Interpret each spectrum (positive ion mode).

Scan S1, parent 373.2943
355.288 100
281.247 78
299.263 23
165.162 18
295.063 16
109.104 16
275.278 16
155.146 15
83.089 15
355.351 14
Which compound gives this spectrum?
Tentative composition C21H41O5+. RT 6.3 min.

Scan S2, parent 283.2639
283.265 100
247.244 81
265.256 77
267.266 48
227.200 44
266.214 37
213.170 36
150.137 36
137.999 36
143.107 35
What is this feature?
C18H35O2+; most likely C18H34O2 as [M+H]+. No structure assigned. RT 6.4 min.

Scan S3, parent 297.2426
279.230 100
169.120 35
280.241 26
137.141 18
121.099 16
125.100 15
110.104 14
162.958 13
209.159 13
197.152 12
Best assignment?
C18H33O3+; most likely C18H32O3 as [M+H]+. No structure assigned. RT 6.3 min.

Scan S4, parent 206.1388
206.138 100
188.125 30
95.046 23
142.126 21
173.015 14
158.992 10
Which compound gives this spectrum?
Tentative composition C9H20NO4+. A better scan would help confirm this. RT 6.3 min.

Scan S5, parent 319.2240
319.225 100 C18H32NaO3+ (precursor)
245.223 20
239.176 15
283.263 13
166.123 12
285.225 11
279.193 10
277.216 9 C18H29O2+
231.047 7
282.216 3
Identity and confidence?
C18H32NaO3+; most likely C18H32O3 as [M+Na]+. No structure assigned. This ion alone may not settle the call. Estimated probability 0.90. RT 6.3 min.

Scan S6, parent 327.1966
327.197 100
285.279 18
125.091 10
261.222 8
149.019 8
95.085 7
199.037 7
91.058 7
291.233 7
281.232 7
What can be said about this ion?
Tentative composition C21H27O3+. A better scan would help confirm this. RT 6.5 min.

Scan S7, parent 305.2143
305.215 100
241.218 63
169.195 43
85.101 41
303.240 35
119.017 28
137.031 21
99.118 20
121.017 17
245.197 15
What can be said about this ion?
The ion is C16H33O3S+. A better scan would help confirm this. RT 6.5 min.

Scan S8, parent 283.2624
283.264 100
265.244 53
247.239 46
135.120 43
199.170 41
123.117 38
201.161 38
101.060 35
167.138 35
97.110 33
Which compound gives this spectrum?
The ion is C18H35O2+. A better scan would help confirm this. Some main peaks are unassigned, so the spectrum may be mixed. RT 6.4 min.

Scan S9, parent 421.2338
421.232 100 C18H39NaO7P+ (precursor)
321.145 11 C12H27NaO6P+
146.981 8 C2H5NaO4P+
203.044 6 C6H13NaO4P+
221.057 4
141.089 2 C6H14NaO2+
233.219 2
247.067 2
339.197 2
404.343 2
Annotation?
[M+Na]+ of C18H39O7P; best candidate, uncertain: Tri(butoxyethyl)phosphate, CCCCOCCOP(=O)(OCCOCCCC)OCCOCCCC. Likely class: Organic phosphoric acids and derivatives. A better scan would help confirm this. Estimated probability 0.57. RT 6.0 min.
Ranked candidates for C18H39O7P [M+Na]+: Tri(butoxyethyl)phosphate, CCCCOCCOP(=O)(OCCOCCCC)OCCOCCCC: 64% | something else: 36%

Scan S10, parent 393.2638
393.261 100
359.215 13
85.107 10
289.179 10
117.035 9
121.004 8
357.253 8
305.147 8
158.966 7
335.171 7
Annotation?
Tentative composition C21H38NaO5+. This ion alone may not settle the call. RT 6.0 min.

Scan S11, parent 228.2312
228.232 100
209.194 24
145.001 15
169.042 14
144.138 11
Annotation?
Tentative composition C14H30NO+. A better scan would help confirm this. RT 6.4 min.

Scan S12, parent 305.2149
305.213 100 C16H33O3S+ (precursor)
119.017 68 C4H7O2S+
169.195 48 C12H25+
241.216 39 C15H29O2+
137.028 38
127.147 19
99.117 18 C7H15+
113.134 16
85.113 15
85.103 11
What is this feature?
C16H33O3S+; most likely C16H32O3S as [M+H]+. No structure assigned. A better scan would help confirm this. Estimated probability 0.90. RT 6.4 min.

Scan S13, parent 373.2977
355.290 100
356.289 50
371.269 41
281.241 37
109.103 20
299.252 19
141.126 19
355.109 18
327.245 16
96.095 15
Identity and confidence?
The ion is C21H41O5+. A better scan would help confirm this. Some main peaks are unassigned, so the spectrum may be mixed. RT 6.3 min.

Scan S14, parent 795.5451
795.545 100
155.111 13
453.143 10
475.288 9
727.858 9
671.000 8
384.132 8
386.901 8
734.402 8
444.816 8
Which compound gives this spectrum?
Tentative composition C39H80NaO14+. This ion alone may not settle the call. RT 5.8 min.

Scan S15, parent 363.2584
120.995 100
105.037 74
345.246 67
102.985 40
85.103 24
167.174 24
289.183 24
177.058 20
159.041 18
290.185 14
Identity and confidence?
Neutral losses: H2O to 345.246. Formula candidates: C19H39O4S+ 0.09. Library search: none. RT 6.4 min.

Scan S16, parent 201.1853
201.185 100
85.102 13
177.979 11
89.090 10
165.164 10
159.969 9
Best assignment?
The ion is C12H25O2+. RT 6.2 min.

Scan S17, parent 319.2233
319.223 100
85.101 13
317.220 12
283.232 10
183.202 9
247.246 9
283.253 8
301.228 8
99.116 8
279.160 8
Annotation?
Tentative composition C18H32NaO3+. This ion alone may not settle the call. RT 6.3 min.

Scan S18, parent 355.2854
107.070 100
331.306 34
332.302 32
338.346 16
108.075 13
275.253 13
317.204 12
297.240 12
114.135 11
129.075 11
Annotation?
Tentative composition C21H39O4+. Some main peaks are unassigned, so the spectrum may be mixed. RT 6.3 min.

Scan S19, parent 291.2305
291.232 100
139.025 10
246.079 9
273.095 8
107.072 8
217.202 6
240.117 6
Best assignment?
Tentative composition C19H31O2+. A better scan would help confirm this. RT 6.1 min.

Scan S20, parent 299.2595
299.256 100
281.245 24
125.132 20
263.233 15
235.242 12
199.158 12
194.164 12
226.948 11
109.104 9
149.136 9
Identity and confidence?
Tentative composition C18H35O3+. RT 6.5 min.

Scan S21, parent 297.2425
279.231 100 C18H31O2+
169.121 51 C10H17O2+
167.077 17
280.233 13
95.053 13
282.099 11
223.214 11
148.076 11
211.156 10
258.244 10
Which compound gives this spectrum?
C18H33O3+; most likely C18H32O3 as [M+H]+. No structure assigned. Estimated probability 0.80. RT 6.3 min.

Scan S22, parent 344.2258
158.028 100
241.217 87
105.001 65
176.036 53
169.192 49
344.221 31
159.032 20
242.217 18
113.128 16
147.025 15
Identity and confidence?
Tentative composition C18H34NO3S+. A better scan would help confirm this. RT 6.5 min.

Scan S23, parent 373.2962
355.285 100 C21H39O4+
299.255 29
356.291 22
141.126 9
253.256 7
371.219 7
133.100 6
307.189 6
109.099 6
156.953 5
Best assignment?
C21H41O5+; most likely C21H40O5 as [M+H]+. No structure assigned. A better scan would help confirm this. Estimated probability 0.76. RT 6.2 min.

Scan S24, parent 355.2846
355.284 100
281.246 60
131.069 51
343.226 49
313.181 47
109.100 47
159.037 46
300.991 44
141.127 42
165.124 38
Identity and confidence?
Tentative composition C21H39O4+. Some main peaks are unassigned, so the spectrum may be mixed. RT 6.3 min.

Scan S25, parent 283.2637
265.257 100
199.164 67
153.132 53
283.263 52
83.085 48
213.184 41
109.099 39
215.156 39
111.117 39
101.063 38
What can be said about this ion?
The ion is C18H35O2+. Some main peaks are unassigned, so the spectrum may be mixed. RT 6.4 min.

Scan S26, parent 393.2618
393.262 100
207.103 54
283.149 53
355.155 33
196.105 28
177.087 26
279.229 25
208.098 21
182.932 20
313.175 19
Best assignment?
Tentative composition C21H38NaO5+. This ion alone may not settle the call. RT 6.1 min.

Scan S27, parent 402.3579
402.360 100 C23H48NO4+ (precursor)
283.264 74 C18H35O2+
284.269 24
157.015 4
285.292 4
285.273 3
338.315 3
283.231 3
359.174 3
95.091 3
What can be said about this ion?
Tentative composition C23H48NO4+. Estimated probability 0.57. RT 5.9 min.

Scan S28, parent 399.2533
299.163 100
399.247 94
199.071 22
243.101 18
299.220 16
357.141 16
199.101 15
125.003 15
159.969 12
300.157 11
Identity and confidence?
The ion is C18H40O7P+. A better scan would help confirm this. RT 6.1 min.

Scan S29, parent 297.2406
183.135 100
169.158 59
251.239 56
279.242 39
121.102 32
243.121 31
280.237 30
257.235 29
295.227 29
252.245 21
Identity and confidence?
The ion is C18H33O3+. A better scan would help confirm this. Some main peaks are unassigned, so the spectrum may be mixed. RT 6.3 min.

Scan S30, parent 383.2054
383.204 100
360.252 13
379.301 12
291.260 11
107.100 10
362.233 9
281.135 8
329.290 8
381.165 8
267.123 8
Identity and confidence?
The ion is C18H32NaO7+. This ion alone may not settle the call. RT 6.2 min.

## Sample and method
Organism: Homo sapiens
Acquired on: maXis
Run details: extract: methanol-water (4:1); method: C18 reverse phase, ESI positive, maXis; clinical group: severe dental caries; material: saliva; dentition stage: Mixed
Title: Children Saliva
Tags: Saliva Childhood Caries Health
Repository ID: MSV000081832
